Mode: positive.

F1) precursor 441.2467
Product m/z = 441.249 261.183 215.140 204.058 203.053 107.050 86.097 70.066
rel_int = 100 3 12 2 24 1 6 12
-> Mass differences fit C6H12O6 to 261.183. By mass alone: 86.097 C5H12N+, 70.066 C4H8N+. Commonly read as 86.097 (leucine or isoleucine immonium), 70.066 (proline immonium), though other structures fit. Elutes at 574 s.

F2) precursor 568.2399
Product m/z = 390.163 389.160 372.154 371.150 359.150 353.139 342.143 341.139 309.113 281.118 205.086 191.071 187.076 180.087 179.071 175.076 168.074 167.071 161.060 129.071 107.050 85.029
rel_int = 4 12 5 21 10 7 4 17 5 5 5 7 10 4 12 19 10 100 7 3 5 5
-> Fragment formulas: 371.150 C21H23O6+, 167.071 C9H11O3+. Tentatively Scorzonoside, COc1cc(C2Oc3c(OC)cc(C=CCO)cc3C2CO)cc(OC)c1OC1OC(CO)C(O)C(O)C1O or a related isomer (C27H34O12, [M+NH4]+). Likely class: 2-arylbenzofuran flavonoids. Elutes at 574 s.
Chance of each structure for C27H34O12 [M+NH4]+: Scorzonoside, COc1cc(C2Oc3c(OC)cc(C=CCO)cc3C2CO)cc(OC)c1OC1OC(CO)C(O)C(O)C1O: 13%; COc1cc(C2Oc3c(OC)cc(C=CCO)cc3C2COC2OC(CO)C(O)C(O)C2O)cc(OC)c1O: 4%; not listed: 83%

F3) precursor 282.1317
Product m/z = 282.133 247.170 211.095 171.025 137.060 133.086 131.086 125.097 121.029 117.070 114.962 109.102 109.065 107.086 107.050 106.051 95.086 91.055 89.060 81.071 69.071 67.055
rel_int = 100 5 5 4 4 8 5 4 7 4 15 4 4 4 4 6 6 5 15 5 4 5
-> Likely formula C12H21NO5 ([M+Na]+, ion C12H21NNaO5+). Likely class: Carboxylic acids and derivatives. This ion alone may not settle the call. Elutes at 574 s.

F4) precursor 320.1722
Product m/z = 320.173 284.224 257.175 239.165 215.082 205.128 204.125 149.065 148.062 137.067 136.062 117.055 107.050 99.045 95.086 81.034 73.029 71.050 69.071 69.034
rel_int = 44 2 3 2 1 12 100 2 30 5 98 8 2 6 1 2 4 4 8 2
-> Likely formula C15H21N5O3 ([M+H]+, ion C15H22N5O3+). Elutes at 575 s.
Chance of each structure for C15H21N5O3 [M+H]+: CC(C)=CCNc1ncnc2c1ncn2C1CC(O)C(CO)O1: 30%; 5  -Deoxy-deoxyzeatin riboside, CC(C)=CCNc1ncnc2c1ncn2C1OC(C)C(O)C1O: 4%; not listed: 66%

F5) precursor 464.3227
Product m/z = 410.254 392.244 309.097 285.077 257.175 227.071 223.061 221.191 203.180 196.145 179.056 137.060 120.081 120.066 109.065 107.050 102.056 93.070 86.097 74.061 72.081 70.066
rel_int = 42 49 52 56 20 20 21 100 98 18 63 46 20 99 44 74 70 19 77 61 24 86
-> Ranked ion formulas (unconfirmed): C23H46NO8+ 0.63. Under C23H46NO8+: fragment formulas: 221.191 C15H25O+, 203.180 C15H23+. Elutes at 575 s.

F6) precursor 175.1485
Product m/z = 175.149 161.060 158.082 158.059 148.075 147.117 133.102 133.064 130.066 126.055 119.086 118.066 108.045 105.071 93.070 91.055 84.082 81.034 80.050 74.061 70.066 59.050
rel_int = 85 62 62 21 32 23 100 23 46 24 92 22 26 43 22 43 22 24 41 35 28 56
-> Mass differences fit C2H4 to 147.117, C3H6 to 133.102, C4H8 to 119.086. By mass alone: 147.117 C11H15+, 133.102 C10H13+, 119.086 C9H11+, 105.071 C8H9+, 93.070 C7H9+, 91.055 C7H7+. Commonly read as 91.055 (benzyl or tropylium), though other structures fit. Elutes at 575 s.

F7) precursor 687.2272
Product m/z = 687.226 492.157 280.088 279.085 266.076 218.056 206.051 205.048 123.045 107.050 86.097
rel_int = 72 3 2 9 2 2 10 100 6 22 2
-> Likely formula C32H40O15 ([M+Na]+, ion C32H40NaO15+). Elutes at 575 s.

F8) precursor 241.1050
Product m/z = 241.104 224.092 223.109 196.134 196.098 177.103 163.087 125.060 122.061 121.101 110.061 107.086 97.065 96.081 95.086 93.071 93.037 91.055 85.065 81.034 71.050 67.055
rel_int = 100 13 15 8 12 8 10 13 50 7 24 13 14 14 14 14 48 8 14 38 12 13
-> By mass alone: 122.061 C7H8NO+, 110.061 C6H8NO+, 97.065 C6H9O+, 96.081 C6H10N+, 95.086 C7H11+, 85.065 C5H9O+, 71.050 C4H7O+, 67.055 C5H7+. Elutes at 577 s.

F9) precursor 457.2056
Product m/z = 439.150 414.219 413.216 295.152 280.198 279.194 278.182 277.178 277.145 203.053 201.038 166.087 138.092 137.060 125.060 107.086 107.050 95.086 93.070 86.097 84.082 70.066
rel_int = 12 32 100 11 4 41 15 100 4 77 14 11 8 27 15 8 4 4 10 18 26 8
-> Mass differences fit CO2 to 413.216. By mass alone: 138.092 C8H12NO+, 125.060 C7H9O2+, 107.086 C8H11+, 93.070 C7H9+, 86.097 C5H12N+, 84.082 C5H10N+, 70.066 C4H8N+. Commonly read as 86.097 (leucine or isoleucine immonium), 84.082 (lysine or pipecolate immonium), though other structures fit. Elutes at 578 s.

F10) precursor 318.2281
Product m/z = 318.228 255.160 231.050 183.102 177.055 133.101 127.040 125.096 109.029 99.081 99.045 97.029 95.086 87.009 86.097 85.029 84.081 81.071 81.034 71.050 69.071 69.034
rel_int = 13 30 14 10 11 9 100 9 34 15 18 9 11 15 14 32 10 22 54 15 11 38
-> Main product ions: 127.040 C6H7O3+, 81.034 C5H5O+, 69.034 C4H5O+. Tentative composition C16H32NO5+. Elutes at 578 s.

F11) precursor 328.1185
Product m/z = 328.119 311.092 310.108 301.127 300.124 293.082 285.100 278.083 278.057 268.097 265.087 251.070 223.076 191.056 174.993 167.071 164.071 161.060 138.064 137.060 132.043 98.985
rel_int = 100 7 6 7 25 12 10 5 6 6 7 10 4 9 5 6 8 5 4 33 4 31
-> Mass differences fit NH3 to 311.092, H2O to 310.108, CO to 300.124, H2O + NH3 to 293.082. Fragment formulas: 300.124 C17H18NO4+, 293.082 C18H13O4+, 137.060 C8H9O2+. Tentative composition C18H18NO5+. Elutes at 578 s.

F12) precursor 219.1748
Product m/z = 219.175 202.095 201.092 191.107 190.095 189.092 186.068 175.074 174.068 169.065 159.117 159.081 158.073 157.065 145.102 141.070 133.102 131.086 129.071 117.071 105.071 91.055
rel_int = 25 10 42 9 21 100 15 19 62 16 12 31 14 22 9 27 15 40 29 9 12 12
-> The ion is C15H23O+. Some main peaks are unassigned, so the spectrum may be mixed. Elutes at 579 s.

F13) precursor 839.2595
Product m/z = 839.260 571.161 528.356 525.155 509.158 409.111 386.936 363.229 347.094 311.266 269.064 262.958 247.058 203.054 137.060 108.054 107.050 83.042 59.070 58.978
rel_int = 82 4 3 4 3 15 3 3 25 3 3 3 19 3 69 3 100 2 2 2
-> Likely formula C36H48O21 ([M+Na]+, ion C36H48NaO21+). Likely class: Organooxygen compounds. This scan alone may not settle the call. Elutes at 579 s.

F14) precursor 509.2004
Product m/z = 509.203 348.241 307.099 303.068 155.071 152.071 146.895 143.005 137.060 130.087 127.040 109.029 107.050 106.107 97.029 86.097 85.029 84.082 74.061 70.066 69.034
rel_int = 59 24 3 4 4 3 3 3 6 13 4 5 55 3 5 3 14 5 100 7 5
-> By mass alone: 130.087 C6H12NO2+, 109.029 C6H5O2+, 107.050 C7H7O+, 85.029 C4H5O2+, 84.082 C5H10N+, 74.061 C3H8NO+, 69.034 C4H5O+. Elutes at 579 s.

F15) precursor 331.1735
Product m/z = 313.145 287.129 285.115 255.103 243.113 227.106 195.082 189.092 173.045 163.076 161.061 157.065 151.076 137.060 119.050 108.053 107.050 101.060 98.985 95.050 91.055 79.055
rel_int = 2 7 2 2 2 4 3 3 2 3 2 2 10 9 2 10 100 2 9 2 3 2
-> By mass alone: 107.050 C7H7O+. Ranked ion formulas (unconfirmed): C20H27O2S+ 0.23; C14H28NaO7+ 0.11. Elutes at 580 s.

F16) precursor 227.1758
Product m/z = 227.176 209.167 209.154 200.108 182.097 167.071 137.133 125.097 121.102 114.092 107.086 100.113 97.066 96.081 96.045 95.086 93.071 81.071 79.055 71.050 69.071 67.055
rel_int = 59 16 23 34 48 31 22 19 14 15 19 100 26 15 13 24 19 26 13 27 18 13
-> Mass differences fit H2O to 209.167. Tentative composition C12H23N2O2+. Elutes at 580 s.
Chance of each structure for C12H22N2O2 [M+H]+: 1,8-diazacyclotetradeca-7,14-diene-7,14-diol, OC1=NCCCCCC(O)=NCCCCC1: 14%; N-[4-(2-formamidopropan-2-yl)-1-methylcyclohexyl]formamide, CC1(NC=O)CCC(C(C)(C)NC=O)CC1: 4%; not listed: 82%

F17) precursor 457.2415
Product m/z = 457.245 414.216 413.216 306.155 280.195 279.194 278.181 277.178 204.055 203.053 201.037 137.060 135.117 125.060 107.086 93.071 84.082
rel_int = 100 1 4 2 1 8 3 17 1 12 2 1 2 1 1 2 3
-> Mass differences fit C6H12O6 to 277.178. By mass alone: 135.117 C10H15+, 107.086 C8H11+, 93.071 C7H9+, 84.082 C5H10N+. Commonly read as 84.082 (lysine or pipecolate immonium), though other structures fit. Elutes at 580 s.

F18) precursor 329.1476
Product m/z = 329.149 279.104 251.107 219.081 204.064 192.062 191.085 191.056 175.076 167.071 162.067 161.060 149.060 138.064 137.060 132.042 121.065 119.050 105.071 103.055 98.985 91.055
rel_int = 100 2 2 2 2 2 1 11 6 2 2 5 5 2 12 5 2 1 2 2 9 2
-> Likely formula C16H22N2O4 ([M+Na]+, ion C16H22N2NaO4+). Likely class: Carboxylic acids and derivatives. This ion alone may not settle the call. Elutes at 580 s.

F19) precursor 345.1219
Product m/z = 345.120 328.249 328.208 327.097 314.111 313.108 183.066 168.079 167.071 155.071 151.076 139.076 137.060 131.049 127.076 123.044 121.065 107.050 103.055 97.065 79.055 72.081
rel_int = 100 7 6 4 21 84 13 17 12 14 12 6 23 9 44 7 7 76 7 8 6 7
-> By mass alone: 155.071 C8H11O3+, 131.049 C9H7O+, 127.076 C7H11O2+, 123.044 C7H7O2+, 107.050 C7H7O+, 103.055 C8H7+, 97.065 C6H9O+, 72.081 C4H10N+. Elutes at 581 s.

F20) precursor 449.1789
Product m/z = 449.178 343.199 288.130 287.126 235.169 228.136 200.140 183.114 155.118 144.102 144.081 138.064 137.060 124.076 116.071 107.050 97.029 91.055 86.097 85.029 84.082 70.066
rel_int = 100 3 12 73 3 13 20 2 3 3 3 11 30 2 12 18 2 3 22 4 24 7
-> Mass differences fit C6H10O5 to 287.126. By mass alone: 116.071 C5H10NO2+, 107.050 C7H7O+, 86.097 C5H12N+, 84.082 C5H10N+, 70.066 C4H8N+. Commonly read as 86.097 (leucine or isoleucine immonium), 84.082 (lysine or pipecolate immonium), though other structures fit. Elutes at 581 s.

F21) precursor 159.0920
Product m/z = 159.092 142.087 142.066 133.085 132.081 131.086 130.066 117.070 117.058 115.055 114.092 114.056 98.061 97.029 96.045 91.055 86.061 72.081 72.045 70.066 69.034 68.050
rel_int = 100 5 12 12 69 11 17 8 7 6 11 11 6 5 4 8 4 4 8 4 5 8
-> Mass differences fit NH3 to 142.066, HCN to 132.081. Peaks explained: 132.081 C9H10N+, 130.066 C9H8N+. Likely formula C10H10N2 ([M+H]+, ion C10H11N2+). Elutes at 582 s.

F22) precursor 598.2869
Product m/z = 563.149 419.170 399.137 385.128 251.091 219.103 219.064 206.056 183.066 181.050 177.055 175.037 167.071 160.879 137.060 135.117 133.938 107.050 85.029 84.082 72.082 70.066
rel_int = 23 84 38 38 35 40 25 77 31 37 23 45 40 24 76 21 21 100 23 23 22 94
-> By mass alone: 135.117 C10H15+, 107.050 C7H7O+, 85.029 C4H5O2+, 84.082 C5H10N+, 70.066 C4H8N+. Commonly read as 84.082 (lysine or pipecolate immonium), 70.066 (proline immonium), though other structures fit. Elutes at 582 s.

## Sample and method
Organism or sample type: Cyrtopodium glutiniferum
Instrument: Q Exactive Plus
Preparation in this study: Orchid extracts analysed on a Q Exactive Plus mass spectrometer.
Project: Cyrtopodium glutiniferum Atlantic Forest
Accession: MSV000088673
